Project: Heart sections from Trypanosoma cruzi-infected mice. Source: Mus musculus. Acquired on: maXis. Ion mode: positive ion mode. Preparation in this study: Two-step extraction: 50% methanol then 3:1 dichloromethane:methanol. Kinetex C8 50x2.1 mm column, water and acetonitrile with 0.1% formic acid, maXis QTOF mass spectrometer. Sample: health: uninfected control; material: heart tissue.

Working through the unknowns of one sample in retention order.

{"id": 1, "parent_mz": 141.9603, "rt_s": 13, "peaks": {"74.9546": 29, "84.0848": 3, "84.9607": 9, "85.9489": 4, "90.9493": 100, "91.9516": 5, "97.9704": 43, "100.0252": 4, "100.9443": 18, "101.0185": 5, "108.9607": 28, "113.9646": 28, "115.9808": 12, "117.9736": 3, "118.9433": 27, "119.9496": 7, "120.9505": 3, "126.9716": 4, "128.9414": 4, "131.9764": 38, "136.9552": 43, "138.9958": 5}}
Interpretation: Likely inorganic or metal-containing ion.

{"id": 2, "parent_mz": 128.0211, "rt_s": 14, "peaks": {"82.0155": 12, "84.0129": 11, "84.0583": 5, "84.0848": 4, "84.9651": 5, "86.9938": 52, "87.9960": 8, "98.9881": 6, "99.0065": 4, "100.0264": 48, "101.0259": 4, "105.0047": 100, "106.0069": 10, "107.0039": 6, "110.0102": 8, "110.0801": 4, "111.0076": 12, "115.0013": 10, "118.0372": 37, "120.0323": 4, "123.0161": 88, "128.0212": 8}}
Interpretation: Precursor loses CO to 100.0264, CH2O2 to 82.0155. Formula: undetermined. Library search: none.

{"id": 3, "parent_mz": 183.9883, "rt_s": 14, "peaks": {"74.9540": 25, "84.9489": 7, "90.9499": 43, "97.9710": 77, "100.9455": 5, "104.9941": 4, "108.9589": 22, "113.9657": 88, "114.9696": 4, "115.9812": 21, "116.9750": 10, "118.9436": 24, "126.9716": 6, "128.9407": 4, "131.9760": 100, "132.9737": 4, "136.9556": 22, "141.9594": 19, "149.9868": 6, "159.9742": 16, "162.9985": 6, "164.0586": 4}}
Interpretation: Likely inorganic or metal-containing ion.

{"id": 4, "parent_mz": 203.2252, "rt_s": 15, "peaks": {"79.0571": 2, "82.0666": 1, "84.0826": [100, "C5H10N+ (C5H17N3 lost)"], "85.0874": 9, "88.9922": 2, "100.0345": 1, "112.0296": 1, "112.1135": 76, "113.1207": 5, "129.1401": [14, "C7H17N2+ (*CCCCNCCCN)"], "133.0206": 2, "135.0039": 1, "138.9658": 1, "156.9735": 2, "158.9568": 1, "174.9895": 9, "175.9947": 2, "198.0025": 3, "203.2260": [15, "C10H27N4+ precursor"]}}
Interpretation: [M+H]+ of C10H26N4, probably Spermine, NCCCNCCCCNCCCN. Likely class: Organonitrogen compounds.
Candidates for C10H26N4 [M+H]+, with the chance of each: Spermine, NCCCNCCCCNCCCN: 88% | not listed: 12%

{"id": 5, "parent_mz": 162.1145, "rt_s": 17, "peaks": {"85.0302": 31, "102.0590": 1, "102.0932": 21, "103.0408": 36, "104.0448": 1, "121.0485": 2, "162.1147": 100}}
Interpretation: Precursor loses C3H9N to 103.0408, C2H4O2 to 102.0932. Formula: undetermined. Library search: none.

{"id": 6, "parent_mz": 148.0056, "rt_s": 18, "peaks": {"84.0464": [100, "C4H6NO+ (O2S lost)"], "84.0845": 33, "85.0880": 8, "87.0445": 9, "90.9813": 6, "91.0528": 3, "102.0550": 7, "103.0635": 11, "130.1431": 9, "131.0375": 8, "148.0054": 14}}
Interpretation: [M+H-2H2O]+ of C4H9NO5S, probably Homocysteic acid, NC(CCS(=O)(=O)O)C(=O)O.
Candidates for C4H9NO5S [M+H-2H2O]+, with the chance of each: Homocysteic acid, NC(CCS(=O)(=O)O)C(=O)O: 84% | not listed: 16%

{"id": 7, "parent_mz": 229.1562, "rt_s": 21, "peaks": {"80.9510": 2, "96.0191": 2, "96.0832": [14, "C6H10N+ (C5H11NO3 lost)"], "97.0926": 2, "98.0620": [2, "C5H8NO+ (C6H13NO2 lost)"], "114.0567": [10, "C5H8NO2+ (C6H13NO lost)"], "114.0904": 5, "116.0743": 6, "119.0155": 2, "124.0761": [5, "C7H10NO+ (C4H11NO2 lost)"], "126.0914": 2, "127.0332": 3, "142.0879": [60, "C7H12NO2+ (C4H9NO lost)"], "143.0918": 6, "154.0516": 2, "169.9859": 5, "170.0844": [4, "C8H12NO3+ (C3H9N lost)"], "184.1528": 1, "186.0131": 1, "192.0134": 2, "202.0169": 1, "229.1570": [100, "C11H21N2O3+ precursor"]}}
Interpretation: Tentatively Tmap, CC(C(=O)N1CCCC1C(=O)[O-])[N+](C)(C)C (C11H21N2O3, [M]+).
Candidates, with the chance of each: Tmap, CC(C(=O)N1CCCC1C(=O)[O-])[N+](C)(C)C as [M]+: 66% | C[N+](C)(C)CCC(=O)N1CCCC1C(=O)O as [M]+ (in silico): 3% | not listed: 31%

{"id": 8, "parent_mz": 291.0710, "rt_s": 23, "peaks": {"81.0492": 8, "84.0459": [8, "C4H6NO+"], "120.0823": [12, "C8H10N+ (C2H2N3NaO5 lost)"], "124.9412": 10, "124.9633": 8, "127.0775": [9, "C7H11O2+ (C3HN4NaO3 lost)"], "130.0478": 7, "136.0489": [15, "C4H7N3NaO+ (C6H5NO4 lost)"], "137.0528": 8, "142.9499": 10, "147.0521": 7, "149.0588": [6, "C7H10NaO2+ (C3H2N4O3 lost)"], "159.0301": 100, "162.0470": 6, "162.0595": 9, "162.1101": 11, "169.9879": 44, "183.0042": 6, "192.0287": [13, "C7H7NNaO4+ (C3H5N3O lost)"], "227.0540": 6, "286.0034": 7, "291.0702": [21, "C10H12N4NaO5+ precursor"]}}
Interpretation: Tentatively Inosine, O=c1nc[nH]c2c1ncn2C1OC(CO)C(O)C1O (C10H12N4O5, [M+Na]+). Likely class: Purine nucleosides. A better scan would help confirm this.
Candidates for C10H12N4O5 [M+Na]+, with the chance of each: Inosine, O=c1nc[nH]c2c1ncn2C1OC(CO)C(O)C1O: 69% | Allopurinol riboside, OCC1OC(n2ncc3c(O)ncnc32)C(O)C1O: 4% | not listed: 27%

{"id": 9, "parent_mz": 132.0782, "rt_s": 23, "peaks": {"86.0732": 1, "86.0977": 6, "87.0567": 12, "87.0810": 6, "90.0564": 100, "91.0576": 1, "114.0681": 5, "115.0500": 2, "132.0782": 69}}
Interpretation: Precursor loses CH3NO to 87.0567. Fragments with one fitting formula: 90.0564 C3H8NO2+, 87.0567 C3H7N2O+. Formula: undetermined. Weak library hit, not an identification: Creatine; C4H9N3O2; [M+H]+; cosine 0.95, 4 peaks.

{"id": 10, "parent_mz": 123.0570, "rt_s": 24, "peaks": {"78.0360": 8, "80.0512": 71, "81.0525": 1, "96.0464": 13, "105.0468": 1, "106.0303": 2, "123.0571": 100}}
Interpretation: Tentative composition C4H12O2P+. Possibly formed in the source.

{"id": 11, "parent_mz": 241.1561, "rt_s": 25, "peaks": {"83.0491": [1, "C5H7O+ (C7H14N2O2 lost)"], "84.0827": [17, "C5H10N+ (C7H11NO3 lost)"], "98.0980": [3, "C6H12N+ (C6H9NO3 lost)"], "98.9870": 1, "100.1144": [1, "C6H14N+ (C6H7NO3 lost)"], "112.0507": 1, "114.0591": 1, "116.0710": [1, "C5H10NO2+ (C7H11NO lost)"], "120.0714": 1, "121.0489": 1, "123.0538": 1, "128.1083": [6, "C7H14NO+ (C5H7NO2 lost)"], "137.0489": 2, "168.1095": 2, "170.9888": 1, "174.9873": 2, "182.0032": 1, "188.9284": 1, "196.0981": [8, "C10H14NO3+ (C2H7N lost)"], "213.1582": 1, "214.1704": 1, "241.1567": [100, "C12H21N2O3+ precursor"]}}
Interpretation: Ion C12H21N2O3+, likely [M+H]+ of C12H20N2O3; structure open. A better scan would help confirm this.

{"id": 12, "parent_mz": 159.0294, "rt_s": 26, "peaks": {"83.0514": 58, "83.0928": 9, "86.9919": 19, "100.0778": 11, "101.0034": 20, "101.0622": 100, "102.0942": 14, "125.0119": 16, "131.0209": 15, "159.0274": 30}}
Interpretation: Fragments with one fitting formula: 83.0514 C5H7O+. Formula: undetermined. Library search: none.

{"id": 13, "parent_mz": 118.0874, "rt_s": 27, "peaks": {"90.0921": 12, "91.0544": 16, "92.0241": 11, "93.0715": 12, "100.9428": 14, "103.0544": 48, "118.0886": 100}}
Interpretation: The ion is C5H12NO2+. A better scan would help confirm this.

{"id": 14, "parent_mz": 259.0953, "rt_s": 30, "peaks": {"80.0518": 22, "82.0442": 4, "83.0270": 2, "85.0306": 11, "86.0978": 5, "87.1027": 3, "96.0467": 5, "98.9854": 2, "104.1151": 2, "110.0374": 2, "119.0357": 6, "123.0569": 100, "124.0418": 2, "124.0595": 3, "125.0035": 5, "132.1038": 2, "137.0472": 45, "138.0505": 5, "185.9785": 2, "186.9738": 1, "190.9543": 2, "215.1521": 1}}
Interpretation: Fragments with one fitting formula: 86.0978 C5H12N+, 85.0306 C4H5O2+, 80.0518 C5H6N+. Ranked ion formulas (unconfirmed): C10H16ClN4O2+, score 0.08. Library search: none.

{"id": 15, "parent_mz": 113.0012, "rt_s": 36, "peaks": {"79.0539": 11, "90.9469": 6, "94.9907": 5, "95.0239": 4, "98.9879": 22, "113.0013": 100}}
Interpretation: Likely inorganic or metal-containing ion.

{"id": 16, "parent_mz": 262.1660, "rt_s": 39, "peaks": {"84.0831": [11, "C5H10N+ (C7H14O5 lost)"], "85.0297": [100, "C4H5O2+ (C8H19NO3 lost)"], "86.0318": 5, "86.0979": [10, "C5H12N+ (C7H12O5 lost)"], "98.9833": 8, "99.0819": [5, "C6H11O+ (C6H13NO4 lost)"], "103.0404": [11, "C4H7O3+ (C8H17NO2 lost)"], "104.9676": 6, "116.0626": 7, "120.0410": 5, "120.0815": [14, "C8H10N+ (C4H14O5 lost)"], "123.0619": 5, "134.0643": 7, "145.0497": [9, "C6H9O4+ (C6H15NO lost)"], "156.9810": 6, "183.0220": 5, "188.9330": 5, "190.9633": 6, "200.1362": 6, "205.8946": 6, "205.9271": 7, "262.1676": [17, "C12H24NO5+ precursor"]}}
Interpretation: Ion C12H24NO5+, likely [M+H]+ of C12H23NO5; structure open.

{"id": 17, "parent_mz": 250.0942, "rt_s": 40, "peaks": {"85.0311": 12, "86.0297": 5, "92.0264": 6, "93.0713": [5, "C7H9+ (C3H3N5O3 lost)"], "94.0398": [4, "C4H4N3+ (C6H8N2O3 lost)"], "98.9846": 4, "107.0522": 4, "107.0851": 3, "110.0745": 5, "113.0119": 6, "114.0621": 2, "114.9858": 4, "120.0490": 5, "123.0533": 6, "126.0262": 6, "134.9737": 6, "136.0636": [100, "C5H6N5+ (C5H6O3 lost)"], "136.9330": 4, "137.0491": 11, "144.1045": 7, "188.9236": 5, "189.0797": [6, "C9H9N4O+ (CH3NO2 lost)"]}}
Interpretation: Ion C10H12N5O3+, likely [M+H]+ of C10H11N5O3; structure open.

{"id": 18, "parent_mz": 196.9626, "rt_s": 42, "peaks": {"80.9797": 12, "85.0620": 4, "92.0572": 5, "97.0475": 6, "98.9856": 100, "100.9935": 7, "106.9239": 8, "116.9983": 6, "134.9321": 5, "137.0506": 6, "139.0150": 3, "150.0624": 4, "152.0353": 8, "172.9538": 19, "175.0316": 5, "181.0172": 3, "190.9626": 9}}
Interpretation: Likely inorganic or metal-containing ion.

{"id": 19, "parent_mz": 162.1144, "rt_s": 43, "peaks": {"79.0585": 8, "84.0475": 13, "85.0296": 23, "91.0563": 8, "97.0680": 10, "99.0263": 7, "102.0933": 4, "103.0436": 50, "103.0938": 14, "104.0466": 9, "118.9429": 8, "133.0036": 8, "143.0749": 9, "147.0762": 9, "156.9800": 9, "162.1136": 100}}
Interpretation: Formula: undetermined. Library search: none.

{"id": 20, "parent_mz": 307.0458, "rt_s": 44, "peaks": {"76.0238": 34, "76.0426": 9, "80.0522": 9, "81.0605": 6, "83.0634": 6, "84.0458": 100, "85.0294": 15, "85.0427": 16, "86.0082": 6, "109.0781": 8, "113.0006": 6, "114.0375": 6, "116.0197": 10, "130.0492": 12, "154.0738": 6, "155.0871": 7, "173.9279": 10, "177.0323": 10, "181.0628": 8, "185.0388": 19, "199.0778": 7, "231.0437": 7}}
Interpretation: Fragments with one fitting formula: 85.0294 C4H5O2+, 84.0458 C4H6NO+. Formula: undetermined. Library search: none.

{"id": 21, "parent_mz": 205.0988, "rt_s": 45, "peaks": {"75.0470": 7, "84.0807": [7, "C5H10N+ (C6H3NO2 lost)"], "85.0300": [61, "C4H5O2+ (C7H8N2 lost)"], "91.0570": 19, "98.9905": 10, "106.0478": 8, "115.0557": [25, "C9H7+ (C2H6N2O2 lost)"], "117.0720": [11, "C9H9+ (C2H4N2O2 lost)"], "118.0662": [100, "C8H8N+ (C3H5NO2 lost)"], "118.1390": 7, "124.9649": 9, "130.0640": 9, "132.0838": 37, "142.0646": 11, "143.0740": 20, "144.0821": [18, "C10H10N+ (CH3NO2 lost)"], "144.1128": 8, "146.0612": [50, "C9H8NO+ (C2H5NO lost)"], "168.0514": 8, "169.9103": 11, "174.9918": 8, "188.0717": [35, "C11H10NO2+ (NH3 lost)"]}}
Interpretation: Ion C11H13N2O2+, likely [M+H]+ of C11H12N2O2; structure open. Likely class: Indoles and derivatives.
Candidates for C11H12N2O2 [M+H]+, with the chance of each: Tryptophan, NC(Cc1c[nH]c2ccccc12)C(=O)O: 36% | not listed: 64%

{"id": 22, "parent_mz": 428.0364, "rt_s": 49, "peaks": {"84.0443": 4, "86.1003": 5, "93.0551": [5, "C3H9O3+"], "97.0281": 12, "98.9825": 4, "120.0805": [6, "C8H10N+"], "132.0540": 4, "134.9791": 3, "136.0628": 100, "137.0456": 11, "146.0566": [4, "C4H8N3O3+"], "149.0721": 3, "167.9538": 3, "172.9561": 3, "174.0205": 4, "190.9639": 8, "231.0781": 3, "234.0811": 3, "261.1451": 3, "314.8981": 5, "330.0544": 3, "428.0335": 4}}
Interpretation: [M+H]+ of C10H15N5O10P2; probably Adenosine 3',5'-diphosphate, Nc1ncnc2c1ncn2C1OC(COP(=O)(O)O)C(OP(=O)(O)O)C1O or a near isomer. Likely class: Purine nucleotides.
Candidates for C10H15N5O10P2 [M+H]+, with the chance of each: Adenosine 3',5'-diphosphate, Nc1ncnc2c1ncn2C1OC(COP(=O)(O)O)C(OP(=O)(O)O)C1O: 48% | Adenosine 5'-diphosphate, Nc1ncnc2c1ncn2C1OC(COP(=O)(O)OP(=O)(O)O)C(O)C1O: 16% | adenosine-2'-5'-diphosphate, Nc1ncnc2c1ncn2C1OC(COP(=O)(O)O)C(O)C1OP(=O)(O)O: 11% | not listed: 25%
